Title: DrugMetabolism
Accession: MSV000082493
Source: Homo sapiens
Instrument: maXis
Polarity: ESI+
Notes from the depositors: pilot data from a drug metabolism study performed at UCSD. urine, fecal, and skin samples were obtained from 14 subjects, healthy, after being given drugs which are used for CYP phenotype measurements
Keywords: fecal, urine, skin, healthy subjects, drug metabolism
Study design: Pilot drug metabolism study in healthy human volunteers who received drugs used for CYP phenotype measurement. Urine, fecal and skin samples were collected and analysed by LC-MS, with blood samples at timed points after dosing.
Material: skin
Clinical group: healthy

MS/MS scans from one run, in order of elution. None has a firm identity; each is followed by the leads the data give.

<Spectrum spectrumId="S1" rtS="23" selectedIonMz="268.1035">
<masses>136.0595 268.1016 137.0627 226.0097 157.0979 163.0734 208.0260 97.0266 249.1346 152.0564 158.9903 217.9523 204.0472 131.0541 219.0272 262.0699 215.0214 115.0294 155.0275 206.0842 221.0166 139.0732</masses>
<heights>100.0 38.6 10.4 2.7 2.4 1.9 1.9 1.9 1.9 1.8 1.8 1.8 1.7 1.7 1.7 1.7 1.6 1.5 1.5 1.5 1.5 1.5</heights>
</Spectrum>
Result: Tentatively Adenosine, Nc1ncnc2c1ncn2C1OC(CO)C(O)C1O or a related isomer (C10H13N5O4, [M+H]+). A better scan would help confirm this. Estimated probability 0.61.
Possible structures for C10H13N5O4 [M+H]+ (probability): 30% Adenosine, Nc1ncnc2c1ncn2C1OC(CO)C(O)C1O | 70% something else

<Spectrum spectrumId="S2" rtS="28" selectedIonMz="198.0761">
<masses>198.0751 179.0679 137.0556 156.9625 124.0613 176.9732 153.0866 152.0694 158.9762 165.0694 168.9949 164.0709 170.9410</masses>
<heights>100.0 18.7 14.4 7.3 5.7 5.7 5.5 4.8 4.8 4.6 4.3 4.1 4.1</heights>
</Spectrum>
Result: C9H12NO4+; most likely C9H11NO4 as [M+H]+. No structure assigned.

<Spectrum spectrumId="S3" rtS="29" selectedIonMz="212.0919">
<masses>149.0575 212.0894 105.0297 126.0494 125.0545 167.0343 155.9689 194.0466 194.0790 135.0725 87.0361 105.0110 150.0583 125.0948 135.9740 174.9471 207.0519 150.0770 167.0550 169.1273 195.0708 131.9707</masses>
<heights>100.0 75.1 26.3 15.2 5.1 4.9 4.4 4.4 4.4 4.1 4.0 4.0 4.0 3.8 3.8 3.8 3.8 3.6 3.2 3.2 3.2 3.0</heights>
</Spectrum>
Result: Ion formula probably C10H14NO4+. Estimated probability 0.60.
Possible structures for C10H10O4 [M+NH4]+ (probability): 15% 2-formyloxyethyl benzoate, O=COCCOC(=O)c1ccccc1 (in silico) | 85% something else
Annotated peaks: 212.0894: C10H14NO4+ (precursor) | 194.0790: C10H12NO3+ (loss of H2O) | 167.0343: C8H7O4+ (loss of C2H7N) | 149.0575: C9H9O2+ (loss of CH5NO2)

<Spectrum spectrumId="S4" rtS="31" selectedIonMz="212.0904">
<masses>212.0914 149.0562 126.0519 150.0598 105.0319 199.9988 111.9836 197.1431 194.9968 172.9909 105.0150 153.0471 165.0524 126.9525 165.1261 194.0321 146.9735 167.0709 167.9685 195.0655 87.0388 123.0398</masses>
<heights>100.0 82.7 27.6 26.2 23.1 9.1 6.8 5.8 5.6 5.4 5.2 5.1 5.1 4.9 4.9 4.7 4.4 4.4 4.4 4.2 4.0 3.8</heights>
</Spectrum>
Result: C10H14NO4+; most likely C10H10O4 as [M+NH4]+. No structure assigned.

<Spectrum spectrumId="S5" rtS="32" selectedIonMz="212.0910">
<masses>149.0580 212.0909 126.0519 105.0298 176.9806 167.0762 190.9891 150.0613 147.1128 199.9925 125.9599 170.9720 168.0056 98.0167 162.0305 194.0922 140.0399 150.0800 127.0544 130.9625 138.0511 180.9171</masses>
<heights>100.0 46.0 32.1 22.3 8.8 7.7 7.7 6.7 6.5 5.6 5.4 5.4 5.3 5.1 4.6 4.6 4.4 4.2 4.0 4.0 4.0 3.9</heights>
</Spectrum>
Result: C10H14NO4+; most likely C10H10O4 as [M+NH4]+. No structure assigned. Estimated probability 0.73.
Possible structures for C10H10O4 [M+NH4]+ (probability): 19% 2-formyloxyethyl benzoate, O=COCCOC(=O)c1ccccc1 (in silico) | 81% something else
Annotated peaks: 212.0909: C10H14NO4+ (precursor) | 149.0580: C9H9O2+ (loss of CH5NO2)

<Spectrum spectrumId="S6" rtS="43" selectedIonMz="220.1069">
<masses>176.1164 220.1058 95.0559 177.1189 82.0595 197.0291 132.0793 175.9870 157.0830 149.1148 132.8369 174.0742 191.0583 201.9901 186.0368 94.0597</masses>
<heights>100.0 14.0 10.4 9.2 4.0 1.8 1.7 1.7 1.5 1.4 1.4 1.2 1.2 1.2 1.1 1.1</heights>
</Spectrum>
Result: Precursor loses CO2 to 176.1164. Formula candidates: C11H14N3O2+ (44% of fragment height).

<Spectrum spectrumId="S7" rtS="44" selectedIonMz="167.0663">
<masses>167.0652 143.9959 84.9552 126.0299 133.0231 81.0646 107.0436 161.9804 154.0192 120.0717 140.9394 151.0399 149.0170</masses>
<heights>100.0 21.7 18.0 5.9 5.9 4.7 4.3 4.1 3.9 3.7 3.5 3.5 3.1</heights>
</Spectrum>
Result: Precursor loses C2H4O2 to 107.0436, C3H2O3 to 81.0646.

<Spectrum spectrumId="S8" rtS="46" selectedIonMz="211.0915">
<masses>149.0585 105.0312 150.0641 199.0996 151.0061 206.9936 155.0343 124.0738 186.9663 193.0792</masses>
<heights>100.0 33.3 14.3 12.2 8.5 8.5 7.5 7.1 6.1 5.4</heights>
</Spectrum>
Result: Ion formula probably C9H16NaO4+. A better scan would help confirm this.

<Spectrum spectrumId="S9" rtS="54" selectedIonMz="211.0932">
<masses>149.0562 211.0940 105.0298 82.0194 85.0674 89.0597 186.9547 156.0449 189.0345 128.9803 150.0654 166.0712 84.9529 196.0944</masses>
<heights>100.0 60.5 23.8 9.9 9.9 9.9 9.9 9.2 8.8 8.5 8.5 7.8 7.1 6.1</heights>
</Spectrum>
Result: Ion formula probably C9H16NaO4+. A better scan would help confirm this. Estimated probability 0.80.
Annotated peaks: 211.0940: C9H16NaO4+ (precursor) | 149.0562: C7H10NaO2+ (loss of C2H6O2) | 105.0298: C5H6NaO+ | 89.0597: C4H9O2+

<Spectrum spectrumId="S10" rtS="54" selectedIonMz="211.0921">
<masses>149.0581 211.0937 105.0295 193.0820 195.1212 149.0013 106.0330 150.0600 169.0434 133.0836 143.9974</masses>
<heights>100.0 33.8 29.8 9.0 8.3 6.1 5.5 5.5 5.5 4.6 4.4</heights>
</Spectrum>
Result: Ion formula probably C9H16NaO4+. A better scan would help confirm this.

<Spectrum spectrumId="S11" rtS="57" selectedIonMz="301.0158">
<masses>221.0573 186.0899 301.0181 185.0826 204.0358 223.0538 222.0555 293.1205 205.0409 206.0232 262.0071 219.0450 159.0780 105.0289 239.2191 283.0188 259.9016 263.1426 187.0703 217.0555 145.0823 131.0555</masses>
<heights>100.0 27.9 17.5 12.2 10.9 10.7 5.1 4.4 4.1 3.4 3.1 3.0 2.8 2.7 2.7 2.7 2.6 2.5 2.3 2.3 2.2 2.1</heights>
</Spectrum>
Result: Precursor loses SO3 to 221.0573. Formula candidates: C10H10ClN4O3S+ (68% of fragment height).

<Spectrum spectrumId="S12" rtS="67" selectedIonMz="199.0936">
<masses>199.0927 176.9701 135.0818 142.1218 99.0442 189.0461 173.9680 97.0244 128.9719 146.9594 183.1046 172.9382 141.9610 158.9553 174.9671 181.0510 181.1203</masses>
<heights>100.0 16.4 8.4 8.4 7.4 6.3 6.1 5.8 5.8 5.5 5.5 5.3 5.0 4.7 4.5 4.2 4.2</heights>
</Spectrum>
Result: Ion formula probably C8H16NaO4+. Another ion of the same compound would help confirm this.

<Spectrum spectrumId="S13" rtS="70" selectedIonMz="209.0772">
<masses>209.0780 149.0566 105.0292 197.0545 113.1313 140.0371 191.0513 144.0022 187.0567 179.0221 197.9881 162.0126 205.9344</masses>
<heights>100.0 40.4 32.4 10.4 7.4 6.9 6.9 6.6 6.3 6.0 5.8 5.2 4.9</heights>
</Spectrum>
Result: Ion formula probably C9H14NaO4+. A better scan would help confirm this. Estimated probability 0.77.
Annotated peaks: 209.0780: C9H14NaO4+ (precursor) | 149.0566: C7H10NaO2+ (loss of C2H4O2) | 105.0292: C5H6NaO+

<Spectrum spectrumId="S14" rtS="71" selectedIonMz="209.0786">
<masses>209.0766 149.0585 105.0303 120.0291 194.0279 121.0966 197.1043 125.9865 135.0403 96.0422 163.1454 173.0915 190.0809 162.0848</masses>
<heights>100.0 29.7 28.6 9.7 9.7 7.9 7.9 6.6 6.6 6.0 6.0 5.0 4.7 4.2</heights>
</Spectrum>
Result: Ion formula probably C9H14NaO4+. A better scan would help confirm this. Estimated probability 0.77.
Annotated peaks: 209.0766: C9H14NaO4+ (precursor) | 149.0585: C9H9O2+ (loss of H5NaO2) | 135.0403: C6H8NaO2+ (loss of C3H6O2) | 105.0303: C5H6NaO+

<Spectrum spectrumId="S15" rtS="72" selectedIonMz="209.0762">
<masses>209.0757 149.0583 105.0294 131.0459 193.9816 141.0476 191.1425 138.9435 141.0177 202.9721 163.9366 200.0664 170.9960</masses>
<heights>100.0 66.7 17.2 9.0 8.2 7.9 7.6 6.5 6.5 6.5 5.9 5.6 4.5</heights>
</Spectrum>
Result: Ion formula probably C9H14NaO4+. A better scan would help confirm this. Estimated probability 0.76.
Annotated peaks: 209.0757: C9H14NaO4+ (precursor) | 131.0459: C7H8NaO+ (loss of C2H6O3) | 105.0294: C5H6NaO+

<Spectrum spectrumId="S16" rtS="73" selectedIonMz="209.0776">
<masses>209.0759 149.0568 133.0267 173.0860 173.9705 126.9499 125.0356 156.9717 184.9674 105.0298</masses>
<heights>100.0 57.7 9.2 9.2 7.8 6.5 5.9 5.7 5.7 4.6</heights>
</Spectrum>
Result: Ion formula probably C9H14NaO4+. A better scan would help confirm this. Estimated probability 0.75.
Annotated peaks: 209.0759: C9H14NaO4+ (precursor) | 149.0568: C7H10NaO2+ (loss of C2H4O2) | 105.0298: C5H6NaO+

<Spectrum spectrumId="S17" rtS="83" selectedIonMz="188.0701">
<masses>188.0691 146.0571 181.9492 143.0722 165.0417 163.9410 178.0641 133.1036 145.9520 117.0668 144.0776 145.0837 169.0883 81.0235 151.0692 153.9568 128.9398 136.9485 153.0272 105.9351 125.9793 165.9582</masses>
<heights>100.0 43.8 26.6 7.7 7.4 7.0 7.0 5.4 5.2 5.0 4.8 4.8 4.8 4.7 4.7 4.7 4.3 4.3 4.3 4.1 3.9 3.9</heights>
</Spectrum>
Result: Ion formula probably C11H10NO2+.

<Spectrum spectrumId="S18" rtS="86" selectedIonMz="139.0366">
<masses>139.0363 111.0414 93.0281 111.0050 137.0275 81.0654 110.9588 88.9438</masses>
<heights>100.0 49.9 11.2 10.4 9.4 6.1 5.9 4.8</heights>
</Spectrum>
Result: Composition C5H8NaO3+; not identified further. A better scan would help confirm this. Estimated probability 0.98.
Possible structures for C5H8O3 [M+Na]+ (probability): 8% 5-oxopentanoate, O=CCCCC(=O)O | 6% cyclobutanecarboperoxoic acid, O=C(OO)C1CCC1 | 6% methyl 1-hydroxycyclopropane-1-carboxylate, COC(=O)C1(O)CC1 | 3% 3-oxobutyl formate, CC(=O)CCOC=O | 77% something else
Annotated peaks: 139.0363: C5H8NaO3+ (precursor) | 111.0414: C4H8NaO2+ (loss of CO) | 111.0050: C3H4NaO3+ (loss of C2H4)

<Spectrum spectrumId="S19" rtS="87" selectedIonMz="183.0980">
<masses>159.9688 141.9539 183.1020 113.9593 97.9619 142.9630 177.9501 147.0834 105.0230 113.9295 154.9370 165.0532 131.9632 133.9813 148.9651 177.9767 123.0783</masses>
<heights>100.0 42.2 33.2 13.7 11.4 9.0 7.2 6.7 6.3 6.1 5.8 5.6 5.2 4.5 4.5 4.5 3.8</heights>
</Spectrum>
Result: Reads as inorganic or metal-containing ion. A better scan would help confirm this. Estimated probability 0.78.

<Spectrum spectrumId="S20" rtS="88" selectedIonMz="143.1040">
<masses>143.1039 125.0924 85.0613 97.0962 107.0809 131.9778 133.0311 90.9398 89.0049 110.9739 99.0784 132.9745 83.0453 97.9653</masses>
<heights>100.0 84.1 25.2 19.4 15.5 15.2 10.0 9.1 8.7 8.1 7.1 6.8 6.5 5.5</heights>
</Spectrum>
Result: Ion formula probably C6H16NaO2+. Another ion of the same compound would help confirm this.

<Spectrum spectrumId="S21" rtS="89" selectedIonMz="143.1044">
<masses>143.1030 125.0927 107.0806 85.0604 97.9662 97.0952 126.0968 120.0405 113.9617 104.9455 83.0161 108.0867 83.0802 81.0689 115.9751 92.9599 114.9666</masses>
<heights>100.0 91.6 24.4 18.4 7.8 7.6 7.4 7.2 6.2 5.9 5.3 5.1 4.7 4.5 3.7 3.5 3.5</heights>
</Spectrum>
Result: Ion formula probably C6H16NaO2+. Another ion of the same compound would help confirm this. Estimated probability 0.82.
Annotated peaks: 143.1030: C6H16NaO2+ (precursor) | 125.0927: C6H14NaO+ (loss of H2O)

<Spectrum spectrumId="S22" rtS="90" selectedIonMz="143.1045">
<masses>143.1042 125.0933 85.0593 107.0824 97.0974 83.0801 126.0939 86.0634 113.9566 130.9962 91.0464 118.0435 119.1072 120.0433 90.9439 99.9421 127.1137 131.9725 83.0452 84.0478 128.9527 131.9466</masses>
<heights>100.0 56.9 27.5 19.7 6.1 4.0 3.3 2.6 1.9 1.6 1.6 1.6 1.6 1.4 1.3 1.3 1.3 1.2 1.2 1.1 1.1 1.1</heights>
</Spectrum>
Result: Ion formula probably C6H16NaO2+. Another ion of the same compound would help confirm this. Estimated probability 0.80.
Annotated peaks: 143.1042: C6H16NaO2+ (precursor) | 125.0933: C6H14NaO+ (loss of H2O)
